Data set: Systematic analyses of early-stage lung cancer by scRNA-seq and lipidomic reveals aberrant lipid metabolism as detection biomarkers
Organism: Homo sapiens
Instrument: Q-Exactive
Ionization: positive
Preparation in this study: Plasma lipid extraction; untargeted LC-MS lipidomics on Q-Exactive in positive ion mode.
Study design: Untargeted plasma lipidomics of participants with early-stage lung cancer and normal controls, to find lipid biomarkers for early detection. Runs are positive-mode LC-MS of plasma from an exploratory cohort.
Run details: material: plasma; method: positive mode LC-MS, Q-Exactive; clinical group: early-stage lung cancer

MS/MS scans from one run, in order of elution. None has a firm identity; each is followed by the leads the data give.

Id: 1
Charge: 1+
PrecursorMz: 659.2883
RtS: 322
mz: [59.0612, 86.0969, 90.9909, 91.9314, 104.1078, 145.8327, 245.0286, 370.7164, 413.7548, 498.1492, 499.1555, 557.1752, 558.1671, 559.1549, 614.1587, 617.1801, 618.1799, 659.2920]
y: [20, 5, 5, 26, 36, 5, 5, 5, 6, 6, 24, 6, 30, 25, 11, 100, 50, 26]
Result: Tentative composition C33H50NaO8P2+. This ion alone may not settle the call. Some main peaks are unassigned, so the spectrum may be mixed.

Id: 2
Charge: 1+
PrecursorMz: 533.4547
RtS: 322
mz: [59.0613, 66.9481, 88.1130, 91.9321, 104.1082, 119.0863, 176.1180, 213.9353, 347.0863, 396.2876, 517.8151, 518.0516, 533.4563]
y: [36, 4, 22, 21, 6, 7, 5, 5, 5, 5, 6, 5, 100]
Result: The ion is C32H62NaO4+. This ion alone may not settle the call.

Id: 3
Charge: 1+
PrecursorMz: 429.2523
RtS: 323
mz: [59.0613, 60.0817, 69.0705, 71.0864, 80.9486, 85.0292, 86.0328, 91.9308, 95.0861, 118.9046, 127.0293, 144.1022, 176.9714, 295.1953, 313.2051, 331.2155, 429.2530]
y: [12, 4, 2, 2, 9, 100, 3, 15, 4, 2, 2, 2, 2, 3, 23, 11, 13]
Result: Low-mass fragments fit 85.0292 C4H5O2+, 59.0613 C2H7N2+. Commonly read as 85.0292 (the acylcarnitine marker), though other structures fit.

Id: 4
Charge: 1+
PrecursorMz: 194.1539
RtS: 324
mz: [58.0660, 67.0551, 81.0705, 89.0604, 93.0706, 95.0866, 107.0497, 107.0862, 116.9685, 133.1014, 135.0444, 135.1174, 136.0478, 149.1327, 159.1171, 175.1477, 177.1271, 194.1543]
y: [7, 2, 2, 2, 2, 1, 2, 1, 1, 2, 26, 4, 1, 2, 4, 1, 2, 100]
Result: Ion C12H20NO+, likely [M+H]+ of C12H19NO; structure open.

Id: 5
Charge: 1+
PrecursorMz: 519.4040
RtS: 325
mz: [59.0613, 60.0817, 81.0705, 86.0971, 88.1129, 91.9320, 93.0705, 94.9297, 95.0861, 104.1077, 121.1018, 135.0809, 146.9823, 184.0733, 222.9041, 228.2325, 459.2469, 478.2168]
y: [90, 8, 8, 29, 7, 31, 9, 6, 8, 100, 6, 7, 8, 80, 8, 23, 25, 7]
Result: Low-mass fragments fit 121.1018 C9H13+, 104.1077 C5H14NO+, 95.0861 C7H11+, 93.0705 C7H9+, 88.1129 C5H14N+, 86.0971 C5H12N+, 81.0705 C6H9+, 60.0817 C3H10N+, 59.0613 C2H7N2+. Commonly read as 104.1077 (choline), though other structures fit.

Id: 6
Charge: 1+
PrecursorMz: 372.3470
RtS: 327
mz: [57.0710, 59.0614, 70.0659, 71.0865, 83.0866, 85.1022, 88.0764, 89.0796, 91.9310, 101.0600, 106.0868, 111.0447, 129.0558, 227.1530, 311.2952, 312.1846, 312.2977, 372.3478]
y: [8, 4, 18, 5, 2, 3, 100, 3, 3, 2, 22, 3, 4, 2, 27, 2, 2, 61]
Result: Ion C22H46NO3+, likely [M+H]+ of C22H45NO3; structure open. (p = 0.88).
Possible structures for C22H45NO3 [M+H]+ (probability): N,N-bis(2-hydroxyethyl)octadecanamide, CCCCCCCCCCCCCCCCCC(=O)N(CCO)CCO: 30%; 2-(2-hydroxyethylamino)ethyl octadecanoate, CCCCCCCCCCCCCCCCCC(=O)OCCNCCO: 7%; none of these: 63%
Annotated peaks: 57.0710 = C4H9+; 70.0659 = C4H8N+; 71.0865 = C5H11+; 88.0764 = C4H10NO+; 106.0868 = C4H12NO2+; 311.2952 = C20H39O2+ (C2H7NO lost); 372.3478 = precursor

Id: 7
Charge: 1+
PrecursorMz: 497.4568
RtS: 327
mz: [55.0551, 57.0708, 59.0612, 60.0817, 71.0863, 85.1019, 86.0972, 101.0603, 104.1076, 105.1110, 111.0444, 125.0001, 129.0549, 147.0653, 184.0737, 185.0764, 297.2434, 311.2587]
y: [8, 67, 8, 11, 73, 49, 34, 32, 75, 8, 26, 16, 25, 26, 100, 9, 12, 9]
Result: Low-mass fragments fit 104.1076 C5H14NO+, 86.0972 C5H12N+, 85.1019 C6H13+, 71.0863 C5H11+, 60.0817 C3H10N+, 59.0612 C2H7N2+, 57.0708 C4H9+, 55.0551 C4H7+. Commonly read as 104.1076 (choline), though other structures fit.

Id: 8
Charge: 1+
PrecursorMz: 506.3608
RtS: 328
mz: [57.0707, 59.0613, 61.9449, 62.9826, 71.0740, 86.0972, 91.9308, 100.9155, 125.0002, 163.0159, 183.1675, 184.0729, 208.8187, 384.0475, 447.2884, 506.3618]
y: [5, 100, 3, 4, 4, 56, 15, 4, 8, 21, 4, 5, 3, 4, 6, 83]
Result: Tentative composition C26H53NO6P+. A better scan would help confirm this.

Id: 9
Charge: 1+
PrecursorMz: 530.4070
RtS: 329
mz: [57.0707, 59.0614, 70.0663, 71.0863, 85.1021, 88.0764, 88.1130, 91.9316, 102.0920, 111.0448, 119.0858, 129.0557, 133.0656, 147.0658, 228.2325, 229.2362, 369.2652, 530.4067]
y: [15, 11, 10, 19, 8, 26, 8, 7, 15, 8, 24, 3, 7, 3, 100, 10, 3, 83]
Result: Candidate ion formulas, none certain: C29H56NO7+ (score 0.40, explains 82%). Low-mass fragments fit 119.0858 C9H11+, 88.1130 C5H14N+, 88.0764 C4H10NO+, 85.1021 C6H13+, 71.0863 C5H11+, 70.0663 C4H8N+, 59.0614 C2H7N2+, 57.0707 C4H9+.

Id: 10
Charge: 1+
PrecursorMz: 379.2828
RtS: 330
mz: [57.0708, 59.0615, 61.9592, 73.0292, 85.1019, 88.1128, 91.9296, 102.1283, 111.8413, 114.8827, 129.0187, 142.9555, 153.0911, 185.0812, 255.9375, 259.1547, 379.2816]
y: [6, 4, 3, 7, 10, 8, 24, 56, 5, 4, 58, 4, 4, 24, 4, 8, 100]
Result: Low-mass fragments fit 102.1283 C6H16N+, 88.1128 C5H14N+, 85.1019 C6H13+, 73.0292 C3H5O2+, 59.0615 C2H7N2+, 57.0708 C4H9+.

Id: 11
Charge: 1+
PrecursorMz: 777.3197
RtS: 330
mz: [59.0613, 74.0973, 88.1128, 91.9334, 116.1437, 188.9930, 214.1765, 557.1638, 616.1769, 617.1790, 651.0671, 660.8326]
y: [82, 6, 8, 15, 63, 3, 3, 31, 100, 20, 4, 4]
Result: Low-mass fragments fit 116.1437 C7H18N+, 88.1128 C5H14N+, 74.0973 C4H12N+, 59.0613 C2H7N2+.

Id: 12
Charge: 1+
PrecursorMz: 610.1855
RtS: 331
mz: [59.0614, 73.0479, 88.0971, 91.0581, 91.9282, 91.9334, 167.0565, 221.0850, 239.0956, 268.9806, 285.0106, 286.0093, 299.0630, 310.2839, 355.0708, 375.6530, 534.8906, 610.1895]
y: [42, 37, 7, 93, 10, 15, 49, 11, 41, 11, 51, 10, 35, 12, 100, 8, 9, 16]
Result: Reads as siloxane background ion. (p = 0.95)

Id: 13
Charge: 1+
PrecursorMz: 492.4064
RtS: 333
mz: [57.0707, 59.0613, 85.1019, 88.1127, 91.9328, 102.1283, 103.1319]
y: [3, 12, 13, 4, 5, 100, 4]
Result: Tentative composition C30H54NO4+. (p = 0.81).
Annotated peaks: 85.1019 = C6H13+

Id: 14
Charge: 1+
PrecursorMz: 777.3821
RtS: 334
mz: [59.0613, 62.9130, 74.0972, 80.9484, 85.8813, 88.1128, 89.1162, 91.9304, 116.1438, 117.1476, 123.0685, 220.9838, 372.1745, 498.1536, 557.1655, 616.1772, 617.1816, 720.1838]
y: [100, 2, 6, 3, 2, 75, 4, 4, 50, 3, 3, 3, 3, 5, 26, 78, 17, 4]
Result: Low-mass fragments fit 116.1438 C7H18N+, 88.1128 C5H14N+, 74.0972 C4H12N+, 59.0613 C2H7N2+.

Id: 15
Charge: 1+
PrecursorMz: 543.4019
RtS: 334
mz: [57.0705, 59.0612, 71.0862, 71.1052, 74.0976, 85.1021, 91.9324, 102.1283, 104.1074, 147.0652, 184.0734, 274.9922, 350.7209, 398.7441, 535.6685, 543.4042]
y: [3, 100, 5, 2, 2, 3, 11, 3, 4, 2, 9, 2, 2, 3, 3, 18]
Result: Tentative composition C29H55N2O7+. This ion alone may not settle the call. (p = 0.58).
Annotated peaks: 59.0612 = C2H7N2+; 71.0862 = C5H11+; 543.4042 = precursor

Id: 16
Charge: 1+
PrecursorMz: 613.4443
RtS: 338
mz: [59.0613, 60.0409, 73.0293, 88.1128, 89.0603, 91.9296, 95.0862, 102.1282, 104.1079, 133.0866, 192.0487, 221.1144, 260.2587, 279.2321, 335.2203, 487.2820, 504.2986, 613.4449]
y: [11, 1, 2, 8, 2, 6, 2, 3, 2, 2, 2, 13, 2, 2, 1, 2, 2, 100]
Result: Low-mass fragments fit 104.1079 C5H14NO+, 102.1282 C6H16N+, 95.0862 C7H11+, 89.0603 C4H9O2+, 88.1128 C5H14N+, 73.0293 C3H5O2+, 59.0613 C2H7N2+. Commonly read as 104.1079 (choline), though other structures fit.

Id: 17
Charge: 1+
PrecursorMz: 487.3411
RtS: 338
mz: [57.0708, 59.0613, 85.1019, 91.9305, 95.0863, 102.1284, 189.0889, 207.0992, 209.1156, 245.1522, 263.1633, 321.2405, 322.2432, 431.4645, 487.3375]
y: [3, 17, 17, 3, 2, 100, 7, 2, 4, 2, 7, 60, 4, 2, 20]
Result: Low-mass fragments fit 102.1284 C6H16N+, 85.1019 C6H13+, 59.0613 C2H7N2+.

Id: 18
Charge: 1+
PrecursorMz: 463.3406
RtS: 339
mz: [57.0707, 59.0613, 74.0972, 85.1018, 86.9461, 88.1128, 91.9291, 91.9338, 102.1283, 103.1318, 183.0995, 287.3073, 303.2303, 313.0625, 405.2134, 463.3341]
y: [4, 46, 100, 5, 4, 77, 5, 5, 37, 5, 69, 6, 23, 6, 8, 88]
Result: Low-mass fragments fit 102.1283 C6H16N+, 88.1128 C5H14N+, 74.0972 C4H12N+, 59.0613 C2H7N2+.

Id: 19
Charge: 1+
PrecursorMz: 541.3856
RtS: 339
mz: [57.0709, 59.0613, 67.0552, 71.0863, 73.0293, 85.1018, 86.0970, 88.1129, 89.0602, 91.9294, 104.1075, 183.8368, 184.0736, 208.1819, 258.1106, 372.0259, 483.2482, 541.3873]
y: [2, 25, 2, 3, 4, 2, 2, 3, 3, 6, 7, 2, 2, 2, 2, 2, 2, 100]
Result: Low-mass fragments fit 104.1075 C5H14NO+, 89.0602 C4H9O2+, 88.1129 C5H14N+, 86.0970 C5H12N+, 85.1018 C6H13+, 73.0293 C3H5O2+, 71.0863 C5H11+, 67.0552 C5H7+, 59.0613 C2H7N2+, 57.0709 C4H9+. Commonly read as 104.1075 (choline), though other structures fit.

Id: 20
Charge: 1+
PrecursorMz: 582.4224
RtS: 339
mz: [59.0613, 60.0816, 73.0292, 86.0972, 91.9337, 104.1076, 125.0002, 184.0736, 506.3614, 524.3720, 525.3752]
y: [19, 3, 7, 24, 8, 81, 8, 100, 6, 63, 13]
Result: Low-mass fragments fit 104.1076 C5H14NO+, 86.0972 C5H12N+, 73.0292 C3H5O2+, 59.0613 C2H7N2+. Commonly read as 104.1076 (choline), though other structures fit.

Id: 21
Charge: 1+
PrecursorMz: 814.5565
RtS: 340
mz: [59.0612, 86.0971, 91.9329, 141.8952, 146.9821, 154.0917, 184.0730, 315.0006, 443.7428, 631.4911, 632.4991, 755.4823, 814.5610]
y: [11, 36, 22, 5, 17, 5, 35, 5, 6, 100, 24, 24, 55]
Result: Probably PC 34:1;O2, C42H82NO10P, as [M+Na]+. (p = 0.78).
Annotated peaks: 86.0971 = C5H12N+; 146.9821 = C2H5NaO4P+; 755.4823 = C39H73NaO10P+ (C3H9N lost); 814.5610 = precursor

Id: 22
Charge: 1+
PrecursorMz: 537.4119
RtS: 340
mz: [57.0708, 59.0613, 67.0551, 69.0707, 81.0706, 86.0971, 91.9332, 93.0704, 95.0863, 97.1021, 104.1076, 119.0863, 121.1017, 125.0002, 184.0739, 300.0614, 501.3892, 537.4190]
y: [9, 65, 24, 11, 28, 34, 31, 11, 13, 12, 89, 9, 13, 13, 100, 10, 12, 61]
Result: Tentatively the lipid LPC O-20:1 (C28H58NO6P, [M+H]+). The selected precursor is its M+1 isotope peak. (p = 0.53)

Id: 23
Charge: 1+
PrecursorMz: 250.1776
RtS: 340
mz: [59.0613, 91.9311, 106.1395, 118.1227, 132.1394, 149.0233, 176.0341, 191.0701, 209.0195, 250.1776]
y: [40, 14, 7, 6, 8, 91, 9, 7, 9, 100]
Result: The ion is C13H25NNaO2+. This ion alone may not settle the call. Some main peaks are unassigned, so the spectrum may be mixed.

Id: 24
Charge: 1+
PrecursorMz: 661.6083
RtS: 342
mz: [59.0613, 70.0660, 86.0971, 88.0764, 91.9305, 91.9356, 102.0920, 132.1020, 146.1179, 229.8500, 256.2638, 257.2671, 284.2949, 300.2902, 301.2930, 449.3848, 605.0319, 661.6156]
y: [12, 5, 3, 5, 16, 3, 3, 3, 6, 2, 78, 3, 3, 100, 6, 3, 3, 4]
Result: Candidate ion formulas, none certain: C38H81N2O6+ (score 0.19, explains 74%). Low-mass fragments fit 88.0764 C4H10NO+, 70.0660 C4H8N+, 59.0613 C2H7N2+.

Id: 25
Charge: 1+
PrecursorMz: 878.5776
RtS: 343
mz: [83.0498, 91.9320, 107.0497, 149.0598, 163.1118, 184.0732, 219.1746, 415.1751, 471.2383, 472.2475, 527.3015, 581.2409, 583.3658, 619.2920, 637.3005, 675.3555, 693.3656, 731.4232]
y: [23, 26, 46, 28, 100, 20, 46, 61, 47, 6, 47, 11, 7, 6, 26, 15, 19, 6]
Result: Ion C52H80NO10+, likely [M+NH4]+ of C52H76O10; structure open. (p = 0.76).
Annotated peaks: 83.0498 = C5H7O+; 107.0497 = C7H7O+; 149.0598 = C9H9O2+; 163.1118 = C11H15O+; 219.1746 = C15H23O+; 415.1751 = C23H27O7+; 471.2383 = C27H35O7+; 527.3015 = C31H43O7+; 581.2409 = C32H37O10+; 583.3658 = C35H51O7+; 637.3005 = C36H45O10+; 693.3656 = C40H53O10+
